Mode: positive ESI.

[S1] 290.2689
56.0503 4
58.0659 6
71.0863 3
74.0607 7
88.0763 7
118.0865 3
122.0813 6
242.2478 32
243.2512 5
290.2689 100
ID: Likely formula C16H35NO3 ([M+H]+, ion C16H36NO3+). Class: Organonitrogen compounds. Confidence 0.88. It comes off at 260 s.
Ranked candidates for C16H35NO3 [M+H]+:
  N,N-bis(2-hydroxyethyl)dodecan-1-amine oxide, CCCCCCCCCCCC[N+]([O-])(CCO)CCO (0.49)
  other (0.51)
Assigned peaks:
  m/z 290.2689 precursor
  m/z 242.2478 C15H32NO+ (CH4O2 lost)
  m/z 122.0813 C4H12NO3+
  m/z 118.0865 C5H12NO2+
  m/z 88.0763 C4H10NO+
  m/z 74.0607 C3H8NO+
  m/z 71.0863 C5H11+
  m/z 58.0659 C3H8N+
  m/z 56.0503 C3H6N+

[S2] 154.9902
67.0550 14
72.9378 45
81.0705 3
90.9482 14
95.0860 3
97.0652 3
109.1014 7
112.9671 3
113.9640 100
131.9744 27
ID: Reads as inorganic or metal-containing ion. Confidence 0.80. It comes off at 260 s.

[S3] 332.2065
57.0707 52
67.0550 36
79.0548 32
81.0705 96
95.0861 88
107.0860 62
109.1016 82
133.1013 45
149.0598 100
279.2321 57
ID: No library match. No formula scored well. Small ions: 109.1016 C8H13+, 107.0860 C8H11+, 95.0861 C7H11+, 81.0705 C6H9+, 79.0548 C6H7+. It comes off at 260 s.

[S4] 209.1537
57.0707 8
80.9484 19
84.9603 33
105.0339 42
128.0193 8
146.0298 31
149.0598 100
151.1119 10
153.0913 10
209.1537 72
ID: Tentative composition C13H21O2+. Much of the strong signal is not assigned to this ion. It comes off at 260 s.

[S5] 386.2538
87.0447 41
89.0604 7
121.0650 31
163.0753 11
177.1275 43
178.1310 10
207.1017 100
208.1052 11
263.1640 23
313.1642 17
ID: [M+NH4]+ of C20H32O6, probably Cc1cc(CCC(=O)OCCOCCOCCO)cc(C(C)(C)C)c1O. Class: Benzene and substituted derivatives. Confidence 0.79. It comes off at 262 s.
Ranked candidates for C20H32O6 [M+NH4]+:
  Cc1cc(CCC(=O)OCCOCCOCCO)cc(C(C)(C)C)c1O (0.79)
  other (0.21)
Assigned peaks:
  m/z 207.1017 C12H15O3+
  m/z 177.1275 C12H17O+
  m/z 163.0753 C10H11O2+
  m/z 121.0650 C8H9O+
  m/z 89.0604 C4H9O2+
  m/z 87.0447 C4H7O2+

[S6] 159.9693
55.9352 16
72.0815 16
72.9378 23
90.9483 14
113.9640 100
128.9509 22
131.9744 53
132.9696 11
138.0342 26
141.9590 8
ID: Reads as inorganic or metal-containing ion. Confidence 0.80. It comes off at 262 s.

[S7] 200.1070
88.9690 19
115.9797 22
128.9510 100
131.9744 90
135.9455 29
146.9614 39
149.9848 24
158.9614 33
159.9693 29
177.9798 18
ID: Tentative composition C13H14NO+. This spectrum alone may not be enough to confirm it. Much of the strong signal is not assigned to this ion. It comes off at 262 s.

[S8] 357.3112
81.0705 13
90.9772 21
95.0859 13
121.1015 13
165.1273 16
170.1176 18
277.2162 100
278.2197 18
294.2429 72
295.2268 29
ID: Tentative composition C20H41N2O3+. This spectrum alone may not be enough to confirm it. It comes off at 263 s.

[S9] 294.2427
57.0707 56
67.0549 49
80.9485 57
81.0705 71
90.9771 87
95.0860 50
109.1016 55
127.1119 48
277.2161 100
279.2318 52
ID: Tentative composition C18H32NO2+. Confidence 0.81. It comes off at 263 s.
Assigned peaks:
  m/z 277.2161 C18H29O2+ (NH3 lost)
  m/z 127.1119 C8H15O+
  m/z 109.1016 C8H13+
  m/z 95.0860 C7H11+
  m/z 81.0705 C6H9+
  m/z 67.0549 C5H7+
  m/z 57.0707 C4H9+

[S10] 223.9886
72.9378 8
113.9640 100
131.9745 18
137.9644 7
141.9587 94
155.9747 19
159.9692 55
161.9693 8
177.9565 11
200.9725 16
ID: Reads as inorganic or metal-containing ion. Confidence 0.80. It comes off at 263 s.

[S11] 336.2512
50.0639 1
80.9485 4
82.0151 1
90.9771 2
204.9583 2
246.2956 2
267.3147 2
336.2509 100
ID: Ion formula C18H35NNaO3+; adduct and structure open. This scan alone may not settle the call. It comes off at 264 s.

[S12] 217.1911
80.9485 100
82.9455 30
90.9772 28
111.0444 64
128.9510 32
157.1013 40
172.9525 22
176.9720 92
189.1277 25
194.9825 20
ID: Tentative composition C11H25N2O2+. Another ion of the same compound would help confirm this. Much of the strong signal is not assigned to this ion. It comes off at 265 s.

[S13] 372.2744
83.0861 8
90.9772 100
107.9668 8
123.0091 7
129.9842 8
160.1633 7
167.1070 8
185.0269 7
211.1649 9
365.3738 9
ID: Tentative composition C20H38NO5+. This scan alone may not settle the call. Much of the strong signal is not assigned to this ion. It comes off at 266 s.

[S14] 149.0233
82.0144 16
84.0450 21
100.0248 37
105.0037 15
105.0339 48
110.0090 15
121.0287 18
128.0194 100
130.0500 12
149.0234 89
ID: Ion formula C8H5O3+; adduct and structure open. It comes off at 267 s.

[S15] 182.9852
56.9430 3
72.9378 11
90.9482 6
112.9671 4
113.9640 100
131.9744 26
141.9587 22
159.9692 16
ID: Reads as inorganic or metal-containing ion. Confidence 0.80. It comes off at 268 s.

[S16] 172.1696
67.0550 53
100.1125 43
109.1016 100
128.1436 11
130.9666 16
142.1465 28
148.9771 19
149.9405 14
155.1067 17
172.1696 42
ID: Likely formula C10H21NO ([M+H]+, ion C10H22NO+). Confidence 0.81. It comes off at 268 s.
Assigned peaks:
  m/z 172.1696 precursor
  m/z 128.1436 C8H18N+ (C2H4O lost)
  m/z 109.1016 C8H13+ (C2H9NO lost)
  m/z 100.1125 C6H14N+ (C4H8O lost)
  m/z 67.0550 C5H7+

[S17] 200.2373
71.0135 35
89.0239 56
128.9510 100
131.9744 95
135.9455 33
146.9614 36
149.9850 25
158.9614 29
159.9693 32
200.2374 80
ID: Likely formula C13H26 ([M+NH4]+, ion C13H30N+). Much of the strong signal is not assigned to this ion. It comes off at 268 s.

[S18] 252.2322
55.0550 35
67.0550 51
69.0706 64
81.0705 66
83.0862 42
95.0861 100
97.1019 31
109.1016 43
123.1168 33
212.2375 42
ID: A weak lead: FA 16:2 amide, C16H29NO, [M+H]+. Confidence 0.53. It comes off at 269 s.
Assigned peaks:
  m/z 123.1168 C9H15+
  m/z 109.1016 C8H13+
  m/z 97.1019 C7H13+
  m/z 95.0861 C7H11+
  m/z 83.0862 C6H11+
  m/z 81.0705 C6H9+
  m/z 69.0706 C5H9+
  m/z 67.0550 C5H7+
  m/z 55.0550 C4H7+

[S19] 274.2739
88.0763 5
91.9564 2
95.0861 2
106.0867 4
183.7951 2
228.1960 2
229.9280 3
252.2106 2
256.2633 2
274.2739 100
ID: Ion formula C16H36NO2+; adduct and structure open. It comes off at 269 s.

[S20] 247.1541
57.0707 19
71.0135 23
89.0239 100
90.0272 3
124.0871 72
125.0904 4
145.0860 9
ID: Tentatively dibutyl (s)-malate, CCCCOC(=O)CC(O)C(=O)OCCCC (C12H22O5, [M+H]+). Class: Hydroxy acids and derivatives. Confidence 0.67. It comes off at 270 s.
Ranked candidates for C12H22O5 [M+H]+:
  dibutyl (s)-malate, CCCCOC(=O)CC(O)C(=O)OCCCC (0.67)
  other (0.33)
Assigned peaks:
  m/z 145.0860 C7H13O3+
  m/z 89.0239 C3H5O3+
  m/z 71.0135 C3H3O2+
  m/z 57.0707 C4H9+

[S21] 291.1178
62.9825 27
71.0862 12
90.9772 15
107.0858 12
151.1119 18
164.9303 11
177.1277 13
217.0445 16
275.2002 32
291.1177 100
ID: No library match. No formula scored well. Small ions: 151.1119 C10H15O+, 107.0858 C8H11+. It comes off at 270 s.

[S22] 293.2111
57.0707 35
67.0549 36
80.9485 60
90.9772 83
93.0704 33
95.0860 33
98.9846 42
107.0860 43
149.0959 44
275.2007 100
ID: Likely formula C18H28O3 ([M+H]+, ion C18H29O3+). Confidence 0.84. It comes off at 271 s.
Assigned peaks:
  m/z 275.2007 C18H27O2+ (H2O lost)
  m/z 149.0959 C10H13O+
  m/z 107.0860 C8H11+
  m/z 95.0860 C7H11+
  m/z 93.0704 C7H9+
  m/z 67.0549 C5H7+
  m/z 57.0707 C4H9+

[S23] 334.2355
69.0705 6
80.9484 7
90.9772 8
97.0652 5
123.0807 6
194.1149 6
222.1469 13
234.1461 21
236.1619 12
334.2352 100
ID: Tentative composition C18H33NNaO3+. This scan alone may not settle the call. Confidence 0.72. It comes off at 273 s.
Assigned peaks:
  m/z 334.2352 precursor
  m/z 236.1619 C12H23NNaO2+ (C6H10O lost)
  m/z 234.1461 C12H21NNaO2+
  m/z 222.1469 C11H21NNaO2+
  m/z 194.1149 C9H17NNaO2+
  m/z 123.0807 C8H11O+
  m/z 97.0652 C6H9O+
  m/z 69.0705 C5H9+

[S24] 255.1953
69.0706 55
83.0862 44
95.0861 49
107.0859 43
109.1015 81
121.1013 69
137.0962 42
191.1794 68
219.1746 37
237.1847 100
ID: Likely formula C15H26O3 ([M+H]+, ion C15H27O3+). Confidence 0.86. It comes off at 274 s.
Assigned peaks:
  m/z 237.1847 C15H25O2+ (H2O lost)
  m/z 219.1746 C15H23O+ (2 H2O lost)
  m/z 191.1794 C14H23+ (CH2O2 + H2O lost)
  m/z 137.0962 C9H13O+
  m/z 121.1013 C9H13+
  m/z 109.1015 C8H13+
  m/z 107.0859 C8H11+
  m/z 95.0861 C7H11+
  m/z 83.0862 C6H11+
  m/z 69.0706 C5H9+

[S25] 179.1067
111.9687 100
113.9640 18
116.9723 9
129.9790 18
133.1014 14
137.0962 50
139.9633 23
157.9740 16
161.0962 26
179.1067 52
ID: Likely formula C11H14O2 ([M+H]+, ion C11H15O2+). Much of the strong signal is not assigned to this ion. It comes off at 276 s.

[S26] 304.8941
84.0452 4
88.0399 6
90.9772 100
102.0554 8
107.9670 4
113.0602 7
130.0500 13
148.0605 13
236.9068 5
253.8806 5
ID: Reads as inorganic or metal-containing ion. This scan alone may not settle the call. Confidence 0.78. It comes off at 278 s.

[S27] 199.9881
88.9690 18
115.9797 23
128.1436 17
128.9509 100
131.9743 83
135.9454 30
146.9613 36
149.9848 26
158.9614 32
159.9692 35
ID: Reads as inorganic or metal-containing ion. Confidence 0.80. It comes off at 278 s.

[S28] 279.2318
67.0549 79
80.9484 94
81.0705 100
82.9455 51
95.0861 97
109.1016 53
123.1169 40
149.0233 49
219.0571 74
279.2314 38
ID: A weak lead: FA 18:2;O, C18H32O3, [M+H-H2O]+. Confidence 0.54. It comes off at 281 s.
Assigned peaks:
  m/z 279.2314 precursor
  m/z 123.1169 C9H15+
  m/z 109.1016 C8H13+
  m/z 95.0861 C7H11+
  m/z 81.0705 C6H9+
  m/z 67.0549 C5H7+

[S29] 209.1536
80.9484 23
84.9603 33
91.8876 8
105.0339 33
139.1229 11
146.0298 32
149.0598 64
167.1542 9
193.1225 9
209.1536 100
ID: Tentative composition C13H21O2+. This scan alone may not settle the call. Much of the strong signal is not assigned to this ion. It comes off at 282 s.

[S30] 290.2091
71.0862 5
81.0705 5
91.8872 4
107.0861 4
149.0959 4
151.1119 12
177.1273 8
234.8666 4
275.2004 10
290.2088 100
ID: A weak lead: FA 16:2;O amide, C16H29NO2, [M+Na]+. Another ion of the same compound would help confirm this. Confidence 0.50. It comes off at 283 s.
Assigned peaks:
  m/z 290.2088 precursor
  m/z 177.1273 C12H17O+
  m/z 151.1119 C10H15O+
  m/z 149.0959 C10H13O+
  m/z 107.0861 C8H11+
  m/z 81.0705 C6H9+
  m/z 71.0862 C5H11+

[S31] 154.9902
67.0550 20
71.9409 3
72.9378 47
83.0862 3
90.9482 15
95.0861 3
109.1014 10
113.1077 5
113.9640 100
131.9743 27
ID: Reads as iron adduct ion (FeC4H7N2O+). Confidence 0.94. It comes off at 284 s.

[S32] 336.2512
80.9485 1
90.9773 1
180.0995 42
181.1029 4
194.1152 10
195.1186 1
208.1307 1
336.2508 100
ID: Tentative composition C18H35NNaO3+. This scan alone may not settle the call. Confidence 0.69. It comes off at 285 s.
Assigned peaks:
  m/z 336.2508 precursor
  m/z 194.1152 C9H17NNaO2+
  m/z 180.0995 C8H15NNaO2+

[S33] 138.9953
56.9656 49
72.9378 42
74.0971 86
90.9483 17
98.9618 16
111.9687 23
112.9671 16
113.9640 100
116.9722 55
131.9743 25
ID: Reads as inorganic or metal-containing ion. Confidence 0.80. It comes off at 285 s.

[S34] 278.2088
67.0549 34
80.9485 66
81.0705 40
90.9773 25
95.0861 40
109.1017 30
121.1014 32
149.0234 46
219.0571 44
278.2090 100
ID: Ion formula C15H29NNaO2+; adduct and structure open. Another ion of the same compound would help confirm this. Confidence 0.98. It comes off at 285 s.
Assigned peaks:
  m/z 278.2090 precursor
  m/z 121.1014 C9H13+
  m/z 109.1017 C8H13+
  m/z 95.0861 C7H11+
  m/z 81.0705 C6H9+
  m/z 67.0549 C5H7+

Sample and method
Sample origin: Homo sapiens
MS platform: Q Exactive
Study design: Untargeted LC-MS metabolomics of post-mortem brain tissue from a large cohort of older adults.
Sample metadata: material: brain tissue
Project: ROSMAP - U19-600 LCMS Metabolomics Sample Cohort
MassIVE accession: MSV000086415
